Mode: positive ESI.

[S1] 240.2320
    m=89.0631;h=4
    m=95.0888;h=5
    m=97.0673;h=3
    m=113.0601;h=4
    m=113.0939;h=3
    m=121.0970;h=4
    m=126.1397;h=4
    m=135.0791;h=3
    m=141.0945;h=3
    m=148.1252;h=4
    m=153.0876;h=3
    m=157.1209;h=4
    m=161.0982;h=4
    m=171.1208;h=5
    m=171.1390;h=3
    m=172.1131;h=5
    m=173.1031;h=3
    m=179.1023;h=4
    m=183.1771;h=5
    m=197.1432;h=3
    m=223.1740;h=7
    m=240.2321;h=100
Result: No confident formula. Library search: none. Elutes at 5.3 min.

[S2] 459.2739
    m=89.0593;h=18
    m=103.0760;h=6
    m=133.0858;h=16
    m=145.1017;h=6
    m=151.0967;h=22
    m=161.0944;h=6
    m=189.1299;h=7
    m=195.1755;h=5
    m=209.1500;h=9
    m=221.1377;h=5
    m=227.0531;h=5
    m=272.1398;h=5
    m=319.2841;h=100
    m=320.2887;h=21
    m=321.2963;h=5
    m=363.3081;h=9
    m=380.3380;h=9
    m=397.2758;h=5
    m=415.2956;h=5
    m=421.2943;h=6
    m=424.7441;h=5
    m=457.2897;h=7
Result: Fragments with one fitting formula: 145.1017 C11H13+, 103.0760 C5H11O2+, 89.0593 C4H9O2+. No confident formula. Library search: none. Elutes at 5.3 min.

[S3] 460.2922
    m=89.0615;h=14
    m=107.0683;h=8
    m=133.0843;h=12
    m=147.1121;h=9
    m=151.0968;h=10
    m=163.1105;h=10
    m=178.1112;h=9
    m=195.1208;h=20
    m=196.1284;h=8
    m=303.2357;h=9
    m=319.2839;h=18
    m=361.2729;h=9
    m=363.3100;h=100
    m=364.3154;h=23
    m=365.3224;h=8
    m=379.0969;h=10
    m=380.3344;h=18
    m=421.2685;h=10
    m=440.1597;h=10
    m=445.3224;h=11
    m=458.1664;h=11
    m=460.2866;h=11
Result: Mass differences fit SO3 to 380.3344. Fragments with one fitting formula: 147.1121 C6H15N2O2+. No confident formula. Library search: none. Elutes at 5.4 min.

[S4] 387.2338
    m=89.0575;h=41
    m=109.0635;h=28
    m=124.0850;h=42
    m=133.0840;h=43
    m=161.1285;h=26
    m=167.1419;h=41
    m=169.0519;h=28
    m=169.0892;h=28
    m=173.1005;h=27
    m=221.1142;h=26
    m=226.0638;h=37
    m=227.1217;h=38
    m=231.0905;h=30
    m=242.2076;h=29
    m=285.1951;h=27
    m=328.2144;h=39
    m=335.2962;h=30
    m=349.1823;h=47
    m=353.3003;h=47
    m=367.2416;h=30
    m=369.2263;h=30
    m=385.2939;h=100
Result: No confident formula. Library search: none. Elutes at 5.4 min.

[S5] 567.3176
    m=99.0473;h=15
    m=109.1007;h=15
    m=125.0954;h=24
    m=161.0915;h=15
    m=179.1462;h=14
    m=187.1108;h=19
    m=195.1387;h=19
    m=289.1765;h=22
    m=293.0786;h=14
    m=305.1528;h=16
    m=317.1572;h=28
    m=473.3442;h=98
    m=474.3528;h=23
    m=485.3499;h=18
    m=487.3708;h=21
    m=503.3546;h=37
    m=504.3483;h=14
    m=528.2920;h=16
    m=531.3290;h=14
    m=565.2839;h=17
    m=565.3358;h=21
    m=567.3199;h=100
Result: Fragments with one fitting formula: 161.0915 C6H13N2O3+, 109.1007 C8H13+. No confident formula. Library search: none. Elutes at 5.5 min.

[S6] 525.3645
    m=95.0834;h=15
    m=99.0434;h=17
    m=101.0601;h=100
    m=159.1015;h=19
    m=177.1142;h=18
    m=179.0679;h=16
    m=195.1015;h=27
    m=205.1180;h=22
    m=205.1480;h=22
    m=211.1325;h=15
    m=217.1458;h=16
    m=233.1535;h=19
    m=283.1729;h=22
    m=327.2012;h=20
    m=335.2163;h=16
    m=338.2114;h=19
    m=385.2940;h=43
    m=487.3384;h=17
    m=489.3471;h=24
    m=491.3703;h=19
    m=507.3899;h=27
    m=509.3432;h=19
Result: Fragments with one fitting formula: 101.0601 C5H9O2+. No confident formula. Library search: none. Elutes at 5.5 min.

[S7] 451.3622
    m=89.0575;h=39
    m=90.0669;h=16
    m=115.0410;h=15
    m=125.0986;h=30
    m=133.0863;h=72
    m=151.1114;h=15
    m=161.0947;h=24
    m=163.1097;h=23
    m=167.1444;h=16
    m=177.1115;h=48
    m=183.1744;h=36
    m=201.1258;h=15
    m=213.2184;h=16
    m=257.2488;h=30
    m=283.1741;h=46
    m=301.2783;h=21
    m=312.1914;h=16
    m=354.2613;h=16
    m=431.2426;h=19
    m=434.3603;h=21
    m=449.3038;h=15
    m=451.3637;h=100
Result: Ion formula C24H51O7+; adduct and structure open. A better scan would help confirm this. Elutes at 5.6 min.

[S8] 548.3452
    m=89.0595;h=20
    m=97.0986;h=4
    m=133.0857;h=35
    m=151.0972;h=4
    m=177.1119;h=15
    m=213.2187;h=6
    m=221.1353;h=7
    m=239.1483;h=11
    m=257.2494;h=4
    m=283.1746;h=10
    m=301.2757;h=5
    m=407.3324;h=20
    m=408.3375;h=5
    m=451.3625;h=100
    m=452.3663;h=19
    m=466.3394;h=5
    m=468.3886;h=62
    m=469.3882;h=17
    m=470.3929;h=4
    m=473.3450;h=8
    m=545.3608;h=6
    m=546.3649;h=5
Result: Mass differences fit SO3 to 468.3886. Fragment formulas: 451.3625 C24H51O7+, 177.1119 C8H17O4+, 133.0857 C6H13O3+, 89.0595 C4H9O2+. Tentatively CCCCCCCCCCCCOCCOCCOCCOCCOCCOCCOS(=O)(=O)O or a related isomer (C24H50O10S, [M+NH4]+). Confidence 0.52. Elutes at 5.6 min.
Chance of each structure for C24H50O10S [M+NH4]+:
CCCCCCCCCCCCOCCOCCOCCOCCOCCOCCOS(=O)(=O)O 0.37
none of these 0.63

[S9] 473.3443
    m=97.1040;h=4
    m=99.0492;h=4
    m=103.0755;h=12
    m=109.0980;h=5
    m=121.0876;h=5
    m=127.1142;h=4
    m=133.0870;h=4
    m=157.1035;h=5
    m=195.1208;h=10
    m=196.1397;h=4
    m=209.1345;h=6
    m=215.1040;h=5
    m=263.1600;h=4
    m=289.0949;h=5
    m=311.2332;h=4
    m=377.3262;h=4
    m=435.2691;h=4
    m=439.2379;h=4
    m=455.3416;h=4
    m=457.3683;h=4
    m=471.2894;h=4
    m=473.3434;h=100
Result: Ion formula C24H50NaO7+; adduct and structure open. This ion alone may not settle the call. Elutes at 5.7 min.

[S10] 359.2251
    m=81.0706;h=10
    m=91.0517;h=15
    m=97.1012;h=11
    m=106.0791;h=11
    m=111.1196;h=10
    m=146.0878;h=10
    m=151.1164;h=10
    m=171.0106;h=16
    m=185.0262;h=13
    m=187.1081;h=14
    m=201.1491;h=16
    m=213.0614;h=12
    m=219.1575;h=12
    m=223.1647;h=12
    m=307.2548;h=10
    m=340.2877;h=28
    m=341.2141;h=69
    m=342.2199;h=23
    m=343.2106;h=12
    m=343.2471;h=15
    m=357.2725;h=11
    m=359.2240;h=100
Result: Mass differences fit H2O to 341.2141. Fragments with one fitting formula: 97.1012 C7H13+, 81.0706 C6H9+. No confident formula. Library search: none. Elutes at 5.7 min.

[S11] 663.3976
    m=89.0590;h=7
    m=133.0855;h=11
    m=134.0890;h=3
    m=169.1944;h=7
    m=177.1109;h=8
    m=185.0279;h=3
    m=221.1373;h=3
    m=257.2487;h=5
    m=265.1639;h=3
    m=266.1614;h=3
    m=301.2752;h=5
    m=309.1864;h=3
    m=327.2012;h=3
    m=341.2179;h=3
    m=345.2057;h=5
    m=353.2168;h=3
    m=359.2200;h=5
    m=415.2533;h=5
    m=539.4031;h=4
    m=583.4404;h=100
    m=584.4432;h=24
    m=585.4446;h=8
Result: Mass differences fit SO3 to 583.4404. Fragments: 583.4404 C30H63O10+, 133.0855 C6H13O3+, 89.0590 C4H9O2+. Likely formula C30H62O13S ([M+H]+, ion C30H63O13S+). Confidence 0.74. Elutes at 5.8 min.
Chance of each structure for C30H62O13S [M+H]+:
CCCCCCCCCCCCOCCOCCOCCOCCOCCOCCOCCOCCOCCOS(=O)(=O)O 0.45
none of these 0.55

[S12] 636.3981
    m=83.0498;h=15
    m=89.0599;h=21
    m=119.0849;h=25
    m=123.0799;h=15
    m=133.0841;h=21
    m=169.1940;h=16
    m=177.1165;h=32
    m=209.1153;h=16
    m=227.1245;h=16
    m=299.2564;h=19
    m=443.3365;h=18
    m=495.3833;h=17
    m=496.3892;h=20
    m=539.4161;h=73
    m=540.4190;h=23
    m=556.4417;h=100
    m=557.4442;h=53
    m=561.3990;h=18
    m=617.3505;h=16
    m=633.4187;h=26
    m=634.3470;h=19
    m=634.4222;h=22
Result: Mass differences fit SO3 to 556.4417. Fragments with one fitting formula: 169.1940 C12H25+, 119.0849 C9H11+, 89.0599 C4H9O2+, 83.0498 C5H7O+. No confident formula. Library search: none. Elutes at 5.8 min.

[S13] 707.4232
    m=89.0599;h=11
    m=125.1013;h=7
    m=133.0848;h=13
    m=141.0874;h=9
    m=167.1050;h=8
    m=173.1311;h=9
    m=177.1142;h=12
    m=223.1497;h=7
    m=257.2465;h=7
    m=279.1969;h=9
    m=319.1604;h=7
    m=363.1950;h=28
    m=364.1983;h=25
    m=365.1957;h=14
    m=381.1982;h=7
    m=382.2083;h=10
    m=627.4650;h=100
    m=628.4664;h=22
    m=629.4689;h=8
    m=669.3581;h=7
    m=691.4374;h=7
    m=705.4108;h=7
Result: Mass differences fit SO3 to 627.4650. Fragments with one fitting formula: 89.0599 C4H9O2+. No confident formula. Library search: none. Elutes at 5.8 min.

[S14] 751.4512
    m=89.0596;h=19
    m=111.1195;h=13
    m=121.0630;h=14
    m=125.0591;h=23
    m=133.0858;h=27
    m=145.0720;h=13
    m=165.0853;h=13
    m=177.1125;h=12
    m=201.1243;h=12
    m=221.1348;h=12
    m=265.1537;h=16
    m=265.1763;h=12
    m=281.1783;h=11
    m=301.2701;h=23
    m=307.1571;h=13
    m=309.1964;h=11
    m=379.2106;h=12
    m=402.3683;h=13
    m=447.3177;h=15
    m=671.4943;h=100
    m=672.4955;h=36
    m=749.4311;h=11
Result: Mass differences fit SO3 to 671.4943. Fragments with one fitting formula: 89.0596 C4H9O2+. No confident formula. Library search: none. Elutes at 5.9 min.

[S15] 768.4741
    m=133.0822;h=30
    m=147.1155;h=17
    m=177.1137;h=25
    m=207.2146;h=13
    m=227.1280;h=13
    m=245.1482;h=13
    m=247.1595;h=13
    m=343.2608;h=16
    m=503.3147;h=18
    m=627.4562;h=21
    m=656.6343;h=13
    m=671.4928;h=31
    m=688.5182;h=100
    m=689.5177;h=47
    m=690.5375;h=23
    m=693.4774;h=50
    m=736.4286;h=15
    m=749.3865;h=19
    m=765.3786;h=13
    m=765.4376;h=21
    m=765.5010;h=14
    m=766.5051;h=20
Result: Mass differences fit SO3 to 688.5182, C2H8NO4P to 627.4562. No confident formula. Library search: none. Elutes at 5.9 min.

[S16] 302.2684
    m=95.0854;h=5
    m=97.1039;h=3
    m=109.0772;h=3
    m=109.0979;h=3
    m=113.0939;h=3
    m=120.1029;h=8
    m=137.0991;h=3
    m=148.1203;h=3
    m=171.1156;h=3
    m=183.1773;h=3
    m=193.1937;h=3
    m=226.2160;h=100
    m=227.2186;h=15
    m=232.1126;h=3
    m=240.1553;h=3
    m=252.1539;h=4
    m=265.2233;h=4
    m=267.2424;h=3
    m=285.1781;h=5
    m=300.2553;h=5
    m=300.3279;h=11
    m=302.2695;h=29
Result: Main product ions: 226.2160 C14H28NO+, 120.1029 C5H14NO2+, 95.0854 C7H11+. Ion formula probably C17H36NO3+. Confidence 0.61. Elutes at 5.9 min.

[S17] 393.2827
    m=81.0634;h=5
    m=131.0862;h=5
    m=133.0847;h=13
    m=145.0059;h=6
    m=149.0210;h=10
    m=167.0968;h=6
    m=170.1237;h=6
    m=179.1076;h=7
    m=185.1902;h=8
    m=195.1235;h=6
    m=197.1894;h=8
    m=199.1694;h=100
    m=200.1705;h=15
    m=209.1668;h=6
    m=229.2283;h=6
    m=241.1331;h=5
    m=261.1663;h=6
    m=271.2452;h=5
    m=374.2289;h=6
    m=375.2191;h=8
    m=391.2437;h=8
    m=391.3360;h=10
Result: Fragments with one fitting formula: 131.0862 C10H11+. Ranked ion formulas (unconfirmed): C20H41O7+ 0.08. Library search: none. Elutes at 6.0 min.

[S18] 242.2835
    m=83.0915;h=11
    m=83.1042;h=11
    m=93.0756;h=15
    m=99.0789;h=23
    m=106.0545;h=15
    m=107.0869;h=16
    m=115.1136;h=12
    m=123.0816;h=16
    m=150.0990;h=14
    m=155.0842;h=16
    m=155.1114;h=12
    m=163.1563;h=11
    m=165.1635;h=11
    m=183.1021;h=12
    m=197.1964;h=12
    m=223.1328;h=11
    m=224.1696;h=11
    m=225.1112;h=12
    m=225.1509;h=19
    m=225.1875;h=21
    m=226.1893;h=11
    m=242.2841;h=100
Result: Ion formula probably C16H36N+. A better scan would help confirm this. Much of the strong signal is not assigned to this ion. Elutes at 6.0 min.

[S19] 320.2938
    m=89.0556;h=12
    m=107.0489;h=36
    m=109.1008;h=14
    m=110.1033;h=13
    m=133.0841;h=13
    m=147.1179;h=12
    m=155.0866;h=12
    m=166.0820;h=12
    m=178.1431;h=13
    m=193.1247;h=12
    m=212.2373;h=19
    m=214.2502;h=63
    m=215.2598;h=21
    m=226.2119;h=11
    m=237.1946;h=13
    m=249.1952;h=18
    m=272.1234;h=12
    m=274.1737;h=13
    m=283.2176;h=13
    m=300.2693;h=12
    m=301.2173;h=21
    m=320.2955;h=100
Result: Ion formula probably C21H38NO+. A better scan would help confirm this. Much of the strong signal is not assigned to this ion. Elutes at 6.1 min.

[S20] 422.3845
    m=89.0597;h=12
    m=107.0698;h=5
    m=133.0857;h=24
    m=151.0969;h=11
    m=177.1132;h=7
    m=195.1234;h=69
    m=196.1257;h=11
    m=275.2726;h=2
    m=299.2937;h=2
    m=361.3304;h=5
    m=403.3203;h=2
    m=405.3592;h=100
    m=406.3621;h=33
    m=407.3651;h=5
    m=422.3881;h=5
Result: Mass differences fit NH3 to 405.3592. Fragments: 405.3592 C23H49O5+, 195.1234 C8H19O5+. Tentatively 2-[2-[2-(2-pentadecoxyethoxy)ethoxy]ethoxy]ethanol, CCCCCCCCCCCCCCCOCCOCCOCCOCCO or a related isomer (C23H48O5, [M+NH4]+). Class: Organooxygen compounds. Confidence 0.64. Elutes at 8.0 min.
Chance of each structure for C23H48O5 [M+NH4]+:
2-[2-[2-(2-pentadecoxyethoxy)ethoxy]ethoxy]ethanol, CCCCCCCCCCCCCCCOCCOCCOCCOCCO 0.64
none of these 0.36

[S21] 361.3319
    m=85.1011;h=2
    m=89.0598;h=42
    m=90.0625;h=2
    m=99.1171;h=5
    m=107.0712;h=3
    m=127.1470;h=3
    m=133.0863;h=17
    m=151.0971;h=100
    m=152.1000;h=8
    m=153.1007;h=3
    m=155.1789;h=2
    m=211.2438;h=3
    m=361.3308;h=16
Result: Main product ions: 151.0971 C6H15O4+, 99.1171 C7H15+. Tentatively 2-[2-(2-pentadecoxyethoxy)ethoxy]ethanol, CCCCCCCCCCCCCCCOCCOCCOCCO or a related isomer (C21H44O4, [M+H]+). Class: Organooxygen compounds. Confidence 0.68. Elutes at 8.0 min.
Chance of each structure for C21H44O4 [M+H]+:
2-[2-(2-pentadecoxyethoxy)ethoxy]ethanol, CCCCCCCCCCCCCCCOCCOCCOCCO 0.68
none of these 0.32

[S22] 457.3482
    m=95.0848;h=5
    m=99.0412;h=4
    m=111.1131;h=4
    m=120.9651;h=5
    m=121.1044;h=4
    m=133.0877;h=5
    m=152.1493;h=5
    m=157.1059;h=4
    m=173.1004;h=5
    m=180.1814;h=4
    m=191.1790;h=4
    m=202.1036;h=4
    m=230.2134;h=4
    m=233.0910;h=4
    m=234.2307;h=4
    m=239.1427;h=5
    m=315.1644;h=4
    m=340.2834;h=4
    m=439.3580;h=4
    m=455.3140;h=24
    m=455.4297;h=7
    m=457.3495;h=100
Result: Fragments with one fitting formula: 95.0848 C7H11+. No confident formula. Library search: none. Elutes at 9.3 min.

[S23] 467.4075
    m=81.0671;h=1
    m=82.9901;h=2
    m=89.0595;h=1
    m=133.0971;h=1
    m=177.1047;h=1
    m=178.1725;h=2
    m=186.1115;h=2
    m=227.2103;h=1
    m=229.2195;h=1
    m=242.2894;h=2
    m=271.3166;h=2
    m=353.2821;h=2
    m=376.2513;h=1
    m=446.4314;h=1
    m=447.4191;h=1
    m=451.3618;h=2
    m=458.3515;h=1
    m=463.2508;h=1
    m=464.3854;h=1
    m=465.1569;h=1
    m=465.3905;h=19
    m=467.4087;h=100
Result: Fragments with one fitting formula: 133.0971 C5H13N2O2+, 89.0595 C4H9O2+. No confident formula. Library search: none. Elutes at 9.8 min.

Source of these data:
Listed for the study as a whole: Homo sapiens, environmental samples
Instrument: maXis
Study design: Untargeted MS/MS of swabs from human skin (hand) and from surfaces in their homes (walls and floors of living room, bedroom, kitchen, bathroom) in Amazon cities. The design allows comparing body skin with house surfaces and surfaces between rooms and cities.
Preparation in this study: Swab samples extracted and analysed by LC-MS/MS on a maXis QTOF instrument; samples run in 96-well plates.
Material: house wall surface
Data set: Amazon skin and environmental samples
MassIVE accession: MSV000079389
